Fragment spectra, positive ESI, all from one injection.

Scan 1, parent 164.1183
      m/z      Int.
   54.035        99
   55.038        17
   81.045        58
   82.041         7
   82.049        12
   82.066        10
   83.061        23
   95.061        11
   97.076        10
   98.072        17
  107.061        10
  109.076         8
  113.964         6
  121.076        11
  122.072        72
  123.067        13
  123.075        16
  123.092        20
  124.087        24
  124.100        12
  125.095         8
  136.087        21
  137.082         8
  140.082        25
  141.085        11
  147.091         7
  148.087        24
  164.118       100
Mass differences fit C2H4 to 136.087, C3H6 to 122.072. Assigned ions: 148.087 C8H10N3+, 124.087 C6H10N3+, 122.072 C6H8N3+, 83.061 C4H7N2+, 81.045 C4H5N2+, 54.035 C3H4N+. C9H14N3+; most likely C9H13N3 as [M+H]+. No structure assigned. tR 4.5 min.
Possible structures for C9H13N3 [M+H]+ (probability): 0.29 3-[2-cyanoethyl(prop-2-enyl)amino]propanenitrile, C=CCN(CCC#N)CCC#N; 0.71 not listed

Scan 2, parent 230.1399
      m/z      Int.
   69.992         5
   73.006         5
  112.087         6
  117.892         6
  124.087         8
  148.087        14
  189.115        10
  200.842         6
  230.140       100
Tentative composition C12H16N5+. The call may need more than this one scan. tR 6.0 min.

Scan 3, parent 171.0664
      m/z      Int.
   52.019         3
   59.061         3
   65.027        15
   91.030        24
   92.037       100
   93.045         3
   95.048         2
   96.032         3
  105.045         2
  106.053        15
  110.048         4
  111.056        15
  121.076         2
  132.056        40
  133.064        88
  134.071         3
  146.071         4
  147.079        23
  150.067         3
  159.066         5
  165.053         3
Candidate ion formulas, none certain: C9H7N4+, score 0.67. Top candidate: [M+H]+ of C9H6N4. If C9H7N4+: peaks explained: 132.056 C7H6N3+, 91.030 C5H3N2+. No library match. tR 4.7 min.

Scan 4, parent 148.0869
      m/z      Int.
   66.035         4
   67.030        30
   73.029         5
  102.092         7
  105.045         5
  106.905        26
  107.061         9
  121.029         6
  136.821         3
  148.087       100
Main product ions: 107.061 C6H7N2+, 105.045 C6H5N2+, 67.030 C3H3N2+, 66.035 C4H4N+. C8H10N3+; most likely C8H9N3 as [M+H]+. No structure assigned. tR 6.0 min.

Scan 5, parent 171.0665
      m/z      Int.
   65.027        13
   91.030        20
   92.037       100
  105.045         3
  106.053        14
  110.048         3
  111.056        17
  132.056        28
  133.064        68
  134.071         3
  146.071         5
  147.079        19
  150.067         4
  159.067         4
Tentative composition C7H8N4Na+. Another ion of the same compound would help confirm this. tR 3.8 min.

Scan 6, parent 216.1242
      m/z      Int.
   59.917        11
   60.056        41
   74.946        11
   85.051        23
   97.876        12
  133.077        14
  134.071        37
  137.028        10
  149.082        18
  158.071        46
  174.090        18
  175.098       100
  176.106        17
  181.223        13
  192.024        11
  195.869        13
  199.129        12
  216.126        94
No formula scored well. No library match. tR 5.7 min.

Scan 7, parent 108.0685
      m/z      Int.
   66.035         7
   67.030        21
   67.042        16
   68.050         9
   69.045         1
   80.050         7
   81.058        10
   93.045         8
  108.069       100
Mass differences fit HCN to 81.058. Small ions: 67.030 C3H3N2+. No formula scored well. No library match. tR 4.1 min.

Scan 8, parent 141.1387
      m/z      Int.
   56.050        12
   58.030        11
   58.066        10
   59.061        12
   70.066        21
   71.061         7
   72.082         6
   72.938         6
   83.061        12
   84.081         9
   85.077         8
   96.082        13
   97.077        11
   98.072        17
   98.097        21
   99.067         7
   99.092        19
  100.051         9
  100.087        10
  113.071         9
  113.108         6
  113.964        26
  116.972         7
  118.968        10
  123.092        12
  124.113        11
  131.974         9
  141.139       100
Mass differences fit NH3 to 124.113, C3H6 to 99.092, C2H7N to 96.082, C4H8 to 85.077. Fragment formulas: 99.092 C5H11N2+, 98.097 C6H12N+, 96.082 C6H10N+, 83.061 C4H7N2+, 70.066 C4H8N+, 59.061 C2H7N2+. C8H17N2+; most likely C8H16N2 as [M+H]+. No structure assigned. tR 4.2 min.

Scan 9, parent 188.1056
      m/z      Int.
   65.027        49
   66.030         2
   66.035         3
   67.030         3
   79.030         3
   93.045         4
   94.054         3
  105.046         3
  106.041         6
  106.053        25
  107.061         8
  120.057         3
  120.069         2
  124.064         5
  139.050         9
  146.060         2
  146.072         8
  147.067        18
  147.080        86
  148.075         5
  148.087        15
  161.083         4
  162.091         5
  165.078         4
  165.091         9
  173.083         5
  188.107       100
Candidate ion formulas, none certain: C12H14NO+, score 0.46. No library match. tR 3.7 min.

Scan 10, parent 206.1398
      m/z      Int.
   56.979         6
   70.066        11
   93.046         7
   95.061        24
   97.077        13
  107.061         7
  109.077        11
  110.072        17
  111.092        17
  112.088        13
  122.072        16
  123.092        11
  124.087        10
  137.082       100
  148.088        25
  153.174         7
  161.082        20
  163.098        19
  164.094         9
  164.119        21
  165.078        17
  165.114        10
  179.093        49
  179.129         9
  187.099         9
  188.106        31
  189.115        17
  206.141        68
Mass differences fit NH3 to 189.115, C2H7N to 161.082. Assigned ions: 164.119 C9H14N3+, 148.088 C8H10N3+, 137.082 C6H9N4+, 95.061 C5H7N2+. Tentative composition C10H16N5+. tR 4.7 min.

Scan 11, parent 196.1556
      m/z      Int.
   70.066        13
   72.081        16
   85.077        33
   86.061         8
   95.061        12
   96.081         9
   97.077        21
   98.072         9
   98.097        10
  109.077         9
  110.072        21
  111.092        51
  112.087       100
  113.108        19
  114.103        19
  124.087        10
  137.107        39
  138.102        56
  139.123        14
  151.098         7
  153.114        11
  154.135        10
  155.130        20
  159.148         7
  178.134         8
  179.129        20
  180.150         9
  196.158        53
Mass differences fit NH3 to 179.129. Fragments: 138.102 C7H12N3+, 112.087 C5H10N3+. Tentative composition C9H18N5+. tR 3.8 min.

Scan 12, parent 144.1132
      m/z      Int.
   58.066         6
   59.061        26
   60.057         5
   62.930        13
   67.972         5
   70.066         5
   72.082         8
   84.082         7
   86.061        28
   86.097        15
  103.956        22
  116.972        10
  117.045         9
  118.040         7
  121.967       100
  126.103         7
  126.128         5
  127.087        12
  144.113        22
Mass differences fit NH3 to 127.087. Fragments: 86.061 C4H8NO+, 59.061 C2H7N2+. Tentative composition C6H14N3O+. tR 4.6 min.

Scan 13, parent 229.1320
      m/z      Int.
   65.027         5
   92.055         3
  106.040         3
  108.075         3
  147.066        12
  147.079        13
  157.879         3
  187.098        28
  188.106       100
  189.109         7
Candidate ion formulas, none certain: C14H17N2O+, score 0.16. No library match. tR 5.4 min.

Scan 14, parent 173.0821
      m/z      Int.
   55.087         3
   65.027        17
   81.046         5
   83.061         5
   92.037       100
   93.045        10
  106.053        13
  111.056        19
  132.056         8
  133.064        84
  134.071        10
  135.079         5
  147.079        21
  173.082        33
Candidate ion formulas, none certain: C9H9N4+, score 0.73. Top candidate: [M+H]+ of C9H8N4. If C9H9N4+: main product ions: 134.071 C7H8N3+, 132.056 C7H6N3+, 93.045 C5H5N2+, 81.046 C4H5N2+. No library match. tR 5.8 min.

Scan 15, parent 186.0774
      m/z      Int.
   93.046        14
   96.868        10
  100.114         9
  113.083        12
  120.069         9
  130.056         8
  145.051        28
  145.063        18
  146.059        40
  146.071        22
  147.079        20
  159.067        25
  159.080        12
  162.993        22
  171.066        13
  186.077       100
Mass differences fit HCN to 159.067. Candidate ion formulas, none certain: C8H12NO4+, score 0.18. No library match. tR 4.8 min.

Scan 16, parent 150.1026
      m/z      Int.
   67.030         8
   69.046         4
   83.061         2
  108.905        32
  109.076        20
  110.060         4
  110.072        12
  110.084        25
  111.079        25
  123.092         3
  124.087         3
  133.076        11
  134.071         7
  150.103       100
Mass differences fit NH3 to 133.076. Fragment formulas: 110.072 C5H8N3+, 109.076 C6H9N2+. Composition C8H12N3+; not identified further. tR 5.9 min.

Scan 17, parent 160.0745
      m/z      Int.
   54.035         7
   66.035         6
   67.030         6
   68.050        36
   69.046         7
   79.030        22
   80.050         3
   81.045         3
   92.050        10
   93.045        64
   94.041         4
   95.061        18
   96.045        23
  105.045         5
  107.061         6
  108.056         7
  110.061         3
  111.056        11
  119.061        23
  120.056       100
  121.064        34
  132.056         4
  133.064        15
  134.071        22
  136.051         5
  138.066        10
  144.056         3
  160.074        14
Mass differences fit HCN to 133.064. Small ions: 69.046 C3H5N2+, 66.035 C4H4N+, 54.035 C3H4N+. No formula scored well. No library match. tR 5.1 min.

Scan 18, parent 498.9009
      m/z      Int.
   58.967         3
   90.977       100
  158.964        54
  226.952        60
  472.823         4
Probably not a sample metabolite as such: salt cluster ion, C7H3O10F6Na6+. tR 5.9 min.

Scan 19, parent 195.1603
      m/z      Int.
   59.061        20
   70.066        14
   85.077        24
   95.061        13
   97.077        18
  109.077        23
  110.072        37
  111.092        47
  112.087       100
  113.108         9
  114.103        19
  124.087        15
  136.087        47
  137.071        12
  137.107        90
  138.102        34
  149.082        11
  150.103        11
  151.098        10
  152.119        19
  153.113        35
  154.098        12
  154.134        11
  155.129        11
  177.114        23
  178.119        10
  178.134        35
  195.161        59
Mass differences fit NH3 to 178.134, C3H6 to 153.113, C2H7N to 150.103, C3H9N to 136.087. Fragments: 153.113 C7H13N4+, 137.107 C8H13N2+, 136.087 C7H10N3+, 112.087 C5H10N3+, 111.092 C6H11N2+, 110.072 C5H8N3+. Tentative composition C10H19N4+. tR 3.9 min.

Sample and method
MS platform: Q Exactive
Run type: blank
Project: samples run for paper
Keywords: negative mode
